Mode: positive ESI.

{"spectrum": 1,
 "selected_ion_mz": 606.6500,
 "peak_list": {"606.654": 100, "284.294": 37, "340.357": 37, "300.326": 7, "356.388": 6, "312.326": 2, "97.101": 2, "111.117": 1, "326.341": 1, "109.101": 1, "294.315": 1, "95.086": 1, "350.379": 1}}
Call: Ion formula probably C41H84NO+. (p = 0.67). RT = 68.5 min.
Peaks:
- 606.654: precursor
- 356.388: C23H50NO+
- 340.357: C22H46NO+
- 312.326: C20H42NO+
- 300.326: C19H42NO+
- 284.294: C18H38NO+
- 97.101: C7H13+
Possible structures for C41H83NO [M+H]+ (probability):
- CCCCCCCCCCCCCCCCCCCCCC(=O)NCCCCCCCCCCCCCCCCCCC (in silico), p=0.07
- CCCCCCCCCCCCCCCCCCCCCCCNC(=O)CCCCCCCCCCCCCCCCC (in silico), p=0.05
- none of these, p=0.88

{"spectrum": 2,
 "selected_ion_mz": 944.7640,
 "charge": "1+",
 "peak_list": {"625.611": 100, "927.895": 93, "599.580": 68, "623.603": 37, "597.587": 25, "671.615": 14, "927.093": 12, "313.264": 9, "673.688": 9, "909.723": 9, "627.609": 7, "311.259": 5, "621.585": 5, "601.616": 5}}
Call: Ion formula probably C61H102NO6+. RT = 68.6 min.
Peaks:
- 673.688: C46H89O2+
- 627.609: C43H79O2+
- 625.611: C40H81O4+
- 623.603: C40H79O4+
- 621.585: C40H77O4+
- 599.580: C41H75O2+
- 597.587: C38H77O4+
- 311.259: C19H35O3+

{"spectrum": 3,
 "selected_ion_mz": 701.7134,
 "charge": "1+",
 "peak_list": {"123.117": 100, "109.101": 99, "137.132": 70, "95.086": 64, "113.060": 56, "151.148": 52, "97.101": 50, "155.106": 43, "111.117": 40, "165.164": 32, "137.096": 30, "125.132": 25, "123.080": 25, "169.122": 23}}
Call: By mass alone: 137.132 C10H17+, 125.132 C9H17+, 123.117 C9H15+, 111.117 C8H15+, 109.101 C8H13+, 97.101 C7H13+, 95.086 C7H11+. Formula candidates: C48H93O2+, score 0.49. RT = 68.7 min

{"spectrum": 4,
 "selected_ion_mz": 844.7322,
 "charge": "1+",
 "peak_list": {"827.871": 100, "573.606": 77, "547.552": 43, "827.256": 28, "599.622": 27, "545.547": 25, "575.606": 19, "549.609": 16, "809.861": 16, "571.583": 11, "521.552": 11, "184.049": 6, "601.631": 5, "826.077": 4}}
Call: Ion formula probably C53H98NO6+. This scan alone may not settle the call. RT = 68.7 min

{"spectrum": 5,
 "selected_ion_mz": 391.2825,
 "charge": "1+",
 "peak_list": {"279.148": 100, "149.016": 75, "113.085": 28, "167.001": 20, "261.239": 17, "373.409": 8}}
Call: Ion formula probably C24H39O4+. This scan alone may not settle the call. Some main peaks are unassigned, so the spectrum may be mixed. RT = 68.7 min

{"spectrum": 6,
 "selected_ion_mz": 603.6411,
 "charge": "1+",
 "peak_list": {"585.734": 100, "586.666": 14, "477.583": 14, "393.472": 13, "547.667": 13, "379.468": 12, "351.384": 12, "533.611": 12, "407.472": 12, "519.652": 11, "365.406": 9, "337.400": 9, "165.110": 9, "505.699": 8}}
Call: Ion formula probably C42H83O+. This scan alone may not settle the call. RT = 68.8 min

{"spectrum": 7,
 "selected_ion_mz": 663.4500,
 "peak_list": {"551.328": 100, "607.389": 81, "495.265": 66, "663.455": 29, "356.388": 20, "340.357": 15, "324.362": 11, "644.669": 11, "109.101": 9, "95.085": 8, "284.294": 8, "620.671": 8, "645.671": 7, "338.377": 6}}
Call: Tentatively Tris(2,4-di-tert-butylphenyl)phosphate, CC(C)(C)c1ccc(OP(=O)(Oc2ccc(C(C)(C)C)cc2C(C)(C)C)Oc2ccc(C(C)(C)C)cc2C(C)(C)C)c(C(C)(C)C)c1 (C42H63O4P, [M+H]+). (p = 0.63). RT = 68.8 min.
Peaks:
- 663.455: precursor
- 607.389: C38H56O4P+
- 551.328: C34H48O4P+
- 495.265: C30H40O4P+
- 109.101: C8H13+
- 95.085: C7H11+
Possible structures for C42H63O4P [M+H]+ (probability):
- Tris(2,4-di-tert-butylphenyl)phosphate, CC(C)(C)c1ccc(OP(=O)(Oc2ccc(C(C)(C)C)cc2C(C)(C)C)Oc2ccc(C(C)(C)C)cc2C(C)(C)C)c(C(C)(C)C)c1, p=0.63
- none of these, p=0.37

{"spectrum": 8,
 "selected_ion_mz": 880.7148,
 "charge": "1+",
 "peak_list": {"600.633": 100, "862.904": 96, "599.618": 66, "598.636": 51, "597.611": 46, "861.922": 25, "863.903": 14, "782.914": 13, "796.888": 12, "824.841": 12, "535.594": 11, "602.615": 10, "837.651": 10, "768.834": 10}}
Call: The ion is C52H99NO7P+. This scan alone may not settle the call. RT = 68.9 min

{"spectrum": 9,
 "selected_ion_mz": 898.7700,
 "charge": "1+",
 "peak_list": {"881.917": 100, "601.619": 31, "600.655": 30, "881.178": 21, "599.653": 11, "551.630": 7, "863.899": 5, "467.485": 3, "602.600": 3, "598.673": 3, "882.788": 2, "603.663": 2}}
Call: Ion formula probably C57H102NO6+. The selected precursor is its M+2 isotope peak. RT = 68.9 min

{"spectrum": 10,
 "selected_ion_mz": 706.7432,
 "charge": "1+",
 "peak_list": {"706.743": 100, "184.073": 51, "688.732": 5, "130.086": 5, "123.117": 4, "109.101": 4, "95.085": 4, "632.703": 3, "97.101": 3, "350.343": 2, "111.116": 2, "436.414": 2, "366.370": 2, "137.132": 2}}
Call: By mass alone: 123.117 C9H15+, 109.101 C8H13+, 97.101 C7H13+, 95.085 C7H11+. RT = 68.9 min

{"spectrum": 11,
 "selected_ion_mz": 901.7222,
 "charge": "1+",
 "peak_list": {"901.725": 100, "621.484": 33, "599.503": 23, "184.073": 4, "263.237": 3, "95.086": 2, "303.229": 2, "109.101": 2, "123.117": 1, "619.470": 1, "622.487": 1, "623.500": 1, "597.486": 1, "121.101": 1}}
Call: Ion formula probably C57H98NaO6+. RT = 69.0 min.
Peaks:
- 901.725: precursor
- 123.117: C9H15+
- 109.101: C8H13+
- 95.086: C7H11+

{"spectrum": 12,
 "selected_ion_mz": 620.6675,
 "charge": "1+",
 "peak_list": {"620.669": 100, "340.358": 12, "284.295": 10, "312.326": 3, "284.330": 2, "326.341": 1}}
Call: Ion formula probably C42H86NO+. (p = 0.67). RT = 69.0 min.
Peaks:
- 620.669: precursor
- 340.358: C22H46NO+
- 326.341: C21H44NO+
- 312.326: C20H42NO+
- 284.330: C19H42N+
- 284.295: C18H38NO+
Possible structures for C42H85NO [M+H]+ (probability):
- N-icosyldocosanamide, CCCCCCCCCCCCCCCCCCCCCC(=O)NCCCCCCCCCCCCCCCCCCCC, p=0.30
- N-docosylicosanamide, CCCCCCCCCCCCCCCCCCCCCCNC(=O)CCCCCCCCCCCCCCCCCCC, p=0.12
- N-tetracosyloctadecanamide, CCCCCCCCCCCCCCCCCCCCCCCCNC(=O)CCCCCCCCCCCCCCCCC, p=0.06
- none of these, p=0.52

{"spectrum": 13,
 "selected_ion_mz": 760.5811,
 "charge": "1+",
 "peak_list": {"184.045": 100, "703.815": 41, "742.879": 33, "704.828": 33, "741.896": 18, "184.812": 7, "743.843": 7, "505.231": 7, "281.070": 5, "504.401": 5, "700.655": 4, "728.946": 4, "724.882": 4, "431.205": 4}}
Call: The ion is C42H83NO8P+. This scan alone may not settle the call. RT = 69.1 min

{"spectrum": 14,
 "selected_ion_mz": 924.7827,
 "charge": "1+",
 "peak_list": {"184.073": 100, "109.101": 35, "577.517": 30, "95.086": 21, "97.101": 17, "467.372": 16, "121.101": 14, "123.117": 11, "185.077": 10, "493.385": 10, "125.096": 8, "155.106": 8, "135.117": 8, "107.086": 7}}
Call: By mass alone: 123.117 C9H15+, 109.101 C8H13+, 107.086 C8H11+, 97.101 C7H13+, 95.086 C7H11+. RT = 69.2 min

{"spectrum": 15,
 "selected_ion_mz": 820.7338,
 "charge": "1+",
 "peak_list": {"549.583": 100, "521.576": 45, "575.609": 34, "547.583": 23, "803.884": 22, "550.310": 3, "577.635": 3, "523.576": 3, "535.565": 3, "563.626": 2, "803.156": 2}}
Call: The ion is C51H98NO6+. Class: Glycerolipids. This scan alone may not settle the call. (p = 0.98). RT = 69.2 min.
Peaks:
- 575.609: C40H79O+
- 547.583: C38H75O+

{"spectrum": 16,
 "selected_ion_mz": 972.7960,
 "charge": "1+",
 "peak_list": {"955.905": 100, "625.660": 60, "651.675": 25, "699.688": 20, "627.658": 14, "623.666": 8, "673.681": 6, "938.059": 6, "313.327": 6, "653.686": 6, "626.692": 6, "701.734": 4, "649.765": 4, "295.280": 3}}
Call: Ion formula probably C63H106NO6+. This scan alone may not settle the call. RT = 69.2 min

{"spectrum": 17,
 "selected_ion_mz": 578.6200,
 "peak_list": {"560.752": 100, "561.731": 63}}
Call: Likely inorganic or metal-containing ion. This scan alone may not settle the call. (p = 0.77). RT = 69.3 min

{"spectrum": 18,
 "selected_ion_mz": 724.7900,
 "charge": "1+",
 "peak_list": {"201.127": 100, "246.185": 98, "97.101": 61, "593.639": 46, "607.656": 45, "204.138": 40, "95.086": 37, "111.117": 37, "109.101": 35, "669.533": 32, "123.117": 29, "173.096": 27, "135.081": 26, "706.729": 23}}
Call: By mass alone: 111.117 C8H15+, 109.101 C8H13+, 97.101 C7H13+, 95.086 C7H11+. RT = 69.4 min

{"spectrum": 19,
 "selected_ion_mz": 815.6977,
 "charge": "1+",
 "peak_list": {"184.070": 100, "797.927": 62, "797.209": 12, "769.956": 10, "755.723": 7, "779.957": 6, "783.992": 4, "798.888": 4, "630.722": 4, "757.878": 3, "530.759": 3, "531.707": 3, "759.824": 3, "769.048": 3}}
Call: Ion formula probably C47H96N2O6P+. RT = 69.4 min

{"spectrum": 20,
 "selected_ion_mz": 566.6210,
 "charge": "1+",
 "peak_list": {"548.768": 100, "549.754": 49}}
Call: The ion is C38H80NO+. This scan alone may not settle the call. RT = 69.5 min

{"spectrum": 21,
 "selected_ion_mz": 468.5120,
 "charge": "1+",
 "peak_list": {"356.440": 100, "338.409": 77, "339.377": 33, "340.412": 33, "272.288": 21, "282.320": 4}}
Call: The ion is C31H66NO+. This scan alone may not settle the call. Some main peaks are unassigned, so the spectrum may be mixed. RT = 69.5 min

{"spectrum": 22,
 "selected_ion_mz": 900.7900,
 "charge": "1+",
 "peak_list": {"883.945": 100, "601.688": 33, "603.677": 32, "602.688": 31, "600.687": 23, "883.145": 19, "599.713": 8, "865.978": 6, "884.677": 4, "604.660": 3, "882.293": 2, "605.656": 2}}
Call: Ion formula probably C57H104NO6+. The selected precursor is its M+2 isotope peak. RT = 69.6 min

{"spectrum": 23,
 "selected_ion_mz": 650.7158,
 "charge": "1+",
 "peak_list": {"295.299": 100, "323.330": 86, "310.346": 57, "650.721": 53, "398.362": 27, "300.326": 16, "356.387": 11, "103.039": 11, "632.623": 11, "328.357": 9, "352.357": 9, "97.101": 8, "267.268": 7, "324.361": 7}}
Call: By mass alone: 103.039 C4H7O3+, 97.101 C7H13+. Formula candidates: C44H92NO+, score 0.19. RT = 69.6 min

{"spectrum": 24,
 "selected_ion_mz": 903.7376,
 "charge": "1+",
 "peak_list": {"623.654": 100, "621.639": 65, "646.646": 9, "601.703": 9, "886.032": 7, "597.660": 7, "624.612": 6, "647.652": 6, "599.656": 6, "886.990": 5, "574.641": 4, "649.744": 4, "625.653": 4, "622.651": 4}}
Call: Likely formula C57H100O6 ([M+Na]+, ion C57H100NaO6+). Class: Glycerolipids. This scan alone may not settle the call. (p = 0.92). RT = 69.8 min.
Peaks:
- 625.653: C41H85O3+
- 623.654: C45H83+

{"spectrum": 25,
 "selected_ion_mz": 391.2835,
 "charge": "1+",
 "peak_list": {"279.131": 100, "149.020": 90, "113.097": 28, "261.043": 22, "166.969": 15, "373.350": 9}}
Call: Ion formula probably C24H39O4+. This scan alone may not settle the call. Some main peaks are unassigned, so the spectrum may be mixed. RT = 69.8 min

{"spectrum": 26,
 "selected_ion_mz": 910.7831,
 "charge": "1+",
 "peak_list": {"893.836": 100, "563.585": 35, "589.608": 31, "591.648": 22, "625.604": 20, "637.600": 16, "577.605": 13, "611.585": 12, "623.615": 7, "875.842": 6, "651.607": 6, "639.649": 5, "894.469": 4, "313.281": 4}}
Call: Ion formula probably C58H104NO6+. RT = 69.8 min

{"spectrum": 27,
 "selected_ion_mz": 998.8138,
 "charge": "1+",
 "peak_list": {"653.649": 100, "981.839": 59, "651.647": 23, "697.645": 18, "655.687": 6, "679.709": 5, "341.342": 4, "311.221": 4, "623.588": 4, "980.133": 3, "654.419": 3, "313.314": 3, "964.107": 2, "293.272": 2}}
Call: Ion formula probably C65H108NO6+. RT = 69.9 min.
Peaks:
- 697.645: C47H85O3+
- 679.709: C49H91+
- 653.649: C42H85O4+
- 651.647: C46H83O+
- 341.342: C22H45O2+
- 311.221: C18H31O4+

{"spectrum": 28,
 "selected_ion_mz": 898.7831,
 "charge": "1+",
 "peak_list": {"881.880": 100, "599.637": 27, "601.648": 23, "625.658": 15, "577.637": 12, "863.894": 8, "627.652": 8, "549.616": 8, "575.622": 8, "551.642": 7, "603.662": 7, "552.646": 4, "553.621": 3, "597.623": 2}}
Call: Ion formula probably C57H104NO6+. This scan alone may not settle the call. Some main peaks are unassigned, so the spectrum may be mixed. RT = 69.9 min

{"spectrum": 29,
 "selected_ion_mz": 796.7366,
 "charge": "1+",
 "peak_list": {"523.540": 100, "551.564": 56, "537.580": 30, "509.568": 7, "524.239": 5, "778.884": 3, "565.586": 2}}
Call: Ion formula probably C49H98NO6+. (p = 0.54). RT = 69.9 min.
Peaks:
- 523.540: C35H71O2+
- 509.568: C35H73O+

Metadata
Species: Homo sapiens
Acquired on: LTQ Orbitrap Velos
Run details: time: 12 h; material: primary lung fibroblasts; method: lipidomics LC-MS/MS, HSST3 column, positive mode; treatment: icMERS-CoV infection
Project: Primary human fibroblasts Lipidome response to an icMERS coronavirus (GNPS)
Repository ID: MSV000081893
